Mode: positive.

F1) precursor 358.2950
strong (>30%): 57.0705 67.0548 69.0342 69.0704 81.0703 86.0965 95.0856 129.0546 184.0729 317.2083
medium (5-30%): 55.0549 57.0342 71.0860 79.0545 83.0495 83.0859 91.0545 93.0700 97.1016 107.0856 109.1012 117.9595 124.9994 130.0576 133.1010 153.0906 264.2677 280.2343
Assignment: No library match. No formula scored well. By mass alone: 86.0965 C5H12N+, 81.0703 C6H9+, 69.0704 C5H9+, 67.0548 C5H7+, 57.0705 C4H9+. Retention 419 s.

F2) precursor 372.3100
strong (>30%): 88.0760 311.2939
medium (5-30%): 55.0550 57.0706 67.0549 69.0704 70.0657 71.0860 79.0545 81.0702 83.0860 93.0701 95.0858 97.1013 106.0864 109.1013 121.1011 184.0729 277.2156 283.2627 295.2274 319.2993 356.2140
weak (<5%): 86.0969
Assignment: Main product ions: 311.2939 C20H39O2+, 95.0858 C7H11+. Best ion formula, uncertain: C21H42NO4+. Retention 419 s.

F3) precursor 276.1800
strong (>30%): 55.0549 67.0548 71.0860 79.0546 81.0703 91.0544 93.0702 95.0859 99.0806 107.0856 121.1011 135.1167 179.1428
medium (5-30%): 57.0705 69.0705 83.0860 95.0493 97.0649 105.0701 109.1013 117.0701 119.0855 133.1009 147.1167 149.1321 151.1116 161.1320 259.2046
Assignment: Peaks explained: 179.1428 C12H19O+, 135.1167 C10H15+, 107.0856 C8H11+, 93.0702 C7H9+, 81.0703 C6H9+, 79.0546 C6H7+. Best ion formula, uncertain: C13H26NO5+. Retention 419 s.

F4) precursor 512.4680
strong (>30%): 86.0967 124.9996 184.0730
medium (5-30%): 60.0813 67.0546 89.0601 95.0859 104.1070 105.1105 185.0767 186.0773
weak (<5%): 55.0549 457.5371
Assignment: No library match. No formula scored well. By mass alone: 104.1070 C5H14NO+, 95.0859 C7H11+, 89.0601 C4H9O2+, 86.0967 C5H12N+, 60.0813 C3H10N+. Retention 419 s.

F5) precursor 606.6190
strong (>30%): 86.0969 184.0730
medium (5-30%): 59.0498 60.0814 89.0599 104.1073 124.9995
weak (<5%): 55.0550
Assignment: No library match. No formula scored well. By mass alone: 104.1073 C5H14NO+, 89.0599 C4H9O2+, 86.0969 C5H12N+, 60.0814 C3H10N+, 59.0498 C3H7O+. Retention 419 s.

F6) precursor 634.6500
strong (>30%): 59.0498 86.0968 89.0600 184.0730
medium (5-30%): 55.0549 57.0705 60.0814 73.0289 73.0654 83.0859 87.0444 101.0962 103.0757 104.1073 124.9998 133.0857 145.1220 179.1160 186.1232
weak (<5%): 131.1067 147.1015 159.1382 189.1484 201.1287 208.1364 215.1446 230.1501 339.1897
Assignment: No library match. No formula scored well. By mass alone: 89.0600 C4H9O2+, 86.0968 C5H12N+, 59.0498 C3H7O+, 57.0705 C4H9+, 55.0549 C4H7+. Retention 419 s.

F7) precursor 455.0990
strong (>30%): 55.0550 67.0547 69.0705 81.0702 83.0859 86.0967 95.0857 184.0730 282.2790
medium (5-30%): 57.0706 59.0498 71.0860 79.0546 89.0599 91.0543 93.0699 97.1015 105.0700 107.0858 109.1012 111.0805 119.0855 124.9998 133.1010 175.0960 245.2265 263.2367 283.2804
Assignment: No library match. No formula scored well. By mass alone: 86.0967 C5H12N+, 83.0859 C6H11+, 81.0702 C6H9+, 69.0705 C5H9+, 55.0550 C4H7+. Retention 419 s.

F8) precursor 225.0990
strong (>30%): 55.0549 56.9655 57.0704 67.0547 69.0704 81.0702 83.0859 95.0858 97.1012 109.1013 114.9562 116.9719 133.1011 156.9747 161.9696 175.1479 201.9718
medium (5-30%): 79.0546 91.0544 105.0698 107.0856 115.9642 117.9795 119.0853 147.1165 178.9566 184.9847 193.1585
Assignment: Reads as inorganic or metal-containing ion. A better scan would help confirm this. Retention 419 s.

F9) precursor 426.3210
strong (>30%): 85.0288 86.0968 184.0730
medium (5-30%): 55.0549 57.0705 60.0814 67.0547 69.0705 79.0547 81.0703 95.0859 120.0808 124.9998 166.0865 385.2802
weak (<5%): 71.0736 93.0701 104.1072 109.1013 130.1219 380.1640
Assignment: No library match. No formula scored well. By mass alone: 95.0859 C7H11+, 86.0968 C5H12N+, 85.0288 C4H5O2+, 81.0703 C6H9+, 60.0814 C3H10N+. Retention 420 s.

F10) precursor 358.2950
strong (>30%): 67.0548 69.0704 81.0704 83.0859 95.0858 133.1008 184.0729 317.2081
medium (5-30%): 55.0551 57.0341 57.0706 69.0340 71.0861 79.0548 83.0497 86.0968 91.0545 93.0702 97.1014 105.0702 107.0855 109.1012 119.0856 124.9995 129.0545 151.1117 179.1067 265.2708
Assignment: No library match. No formula scored well. By mass alone: 95.0858 C7H11+, 83.0859 C6H11+, 81.0704 C6H9+, 69.0704 C5H9+, 67.0548 C5H7+. Retention 420 s.

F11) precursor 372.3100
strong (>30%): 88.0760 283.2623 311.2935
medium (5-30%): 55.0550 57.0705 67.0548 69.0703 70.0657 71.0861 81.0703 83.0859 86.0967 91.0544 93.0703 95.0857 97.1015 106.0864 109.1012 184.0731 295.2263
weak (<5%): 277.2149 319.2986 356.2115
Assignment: Assigned ions: 311.2935 C20H39O2+, 283.2623 C18H35O2+, 81.0703 C6H9+, 57.0705 C4H9+. Best ion formula, uncertain: C21H42NO4+. Retention 420 s.

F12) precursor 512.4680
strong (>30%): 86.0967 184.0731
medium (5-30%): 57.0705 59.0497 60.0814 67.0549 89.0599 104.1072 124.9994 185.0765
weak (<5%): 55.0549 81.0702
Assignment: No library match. No formula scored well. By mass alone: 104.1072 C5H14NO+, 89.0599 C4H9O2+, 86.0967 C5H12N+, 59.0497 C3H7O+, 57.0705 C4H9+. Retention 420 s.

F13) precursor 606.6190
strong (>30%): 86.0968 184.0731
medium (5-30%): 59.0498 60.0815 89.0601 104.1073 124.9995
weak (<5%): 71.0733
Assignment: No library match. No formula scored well. By mass alone: 104.1073 C5H14NO+, 89.0601 C4H9O2+, 86.0968 C5H12N+, 60.0815 C3H10N+, 59.0498 C3H7O+. Retention 420 s.

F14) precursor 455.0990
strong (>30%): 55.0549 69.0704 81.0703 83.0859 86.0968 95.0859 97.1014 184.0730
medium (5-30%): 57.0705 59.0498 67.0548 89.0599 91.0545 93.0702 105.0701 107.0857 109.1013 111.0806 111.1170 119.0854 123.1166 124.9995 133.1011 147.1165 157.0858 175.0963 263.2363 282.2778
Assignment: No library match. No formula scored well. By mass alone: 95.0859 C7H11+, 83.0859 C6H11+, 81.0703 C6H9+, 69.0704 C5H9+, 55.0549 C4H7+. Retention 421 s.

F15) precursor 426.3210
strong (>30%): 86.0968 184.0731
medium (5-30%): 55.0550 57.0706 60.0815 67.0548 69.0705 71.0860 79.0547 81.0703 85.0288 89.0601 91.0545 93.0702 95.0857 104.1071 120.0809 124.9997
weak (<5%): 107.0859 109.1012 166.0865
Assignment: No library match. No formula scored well. By mass alone: 95.0857 C7H11+, 86.0968 C5H12N+, 81.0703 C6H9+, 79.0547 C6H7+, 67.0548 C5H7+. Retention 421 s.

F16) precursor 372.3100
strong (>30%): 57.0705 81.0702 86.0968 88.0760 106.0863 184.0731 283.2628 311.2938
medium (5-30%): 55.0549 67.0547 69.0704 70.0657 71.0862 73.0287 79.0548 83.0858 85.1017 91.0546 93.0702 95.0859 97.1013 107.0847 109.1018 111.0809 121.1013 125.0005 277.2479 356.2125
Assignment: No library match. No formula scored well. By mass alone: 106.0863 C4H12NO2+, 88.0760 C4H10NO+, 86.0968 C5H12N+, 81.0702 C6H9+, 57.0705 C4H9+. Retention 421 s.

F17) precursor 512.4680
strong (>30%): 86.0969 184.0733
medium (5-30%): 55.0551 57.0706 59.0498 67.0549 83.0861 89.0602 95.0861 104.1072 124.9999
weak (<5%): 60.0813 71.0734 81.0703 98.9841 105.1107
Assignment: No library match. No formula scored well. By mass alone: 104.1072 C5H14NO+, 89.0602 C4H9O2+, 86.0969 C5H12N+, 59.0498 C3H7O+, 57.0706 C4H9+. Retention 422 s.

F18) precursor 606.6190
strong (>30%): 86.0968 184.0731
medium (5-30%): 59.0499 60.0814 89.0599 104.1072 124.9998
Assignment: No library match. No formula scored well. By mass alone: 104.1072 C5H14NO+, 89.0599 C4H9O2+, 86.0968 C5H12N+, 60.0814 C3H10N+, 59.0499 C3H7O+. Retention 422 s.

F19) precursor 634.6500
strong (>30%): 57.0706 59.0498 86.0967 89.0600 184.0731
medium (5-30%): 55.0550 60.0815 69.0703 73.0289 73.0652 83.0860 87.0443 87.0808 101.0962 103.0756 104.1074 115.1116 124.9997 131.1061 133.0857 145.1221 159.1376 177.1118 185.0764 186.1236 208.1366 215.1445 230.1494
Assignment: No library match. No formula scored well. By mass alone: 89.0600 C4H9O2+, 86.0967 C5H12N+, 59.0498 C3H7O+, 57.0706 C4H9+, 55.0550 C4H7+. Retention 422 s.

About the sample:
Species: Papio
MS platform: Q Exactive
Preparation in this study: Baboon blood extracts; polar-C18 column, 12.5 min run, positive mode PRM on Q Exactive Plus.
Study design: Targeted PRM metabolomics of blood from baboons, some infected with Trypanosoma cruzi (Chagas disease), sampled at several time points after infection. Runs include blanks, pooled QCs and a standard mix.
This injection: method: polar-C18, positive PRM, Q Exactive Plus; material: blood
Title: Massive UTEP BB Pos PRM 04192019
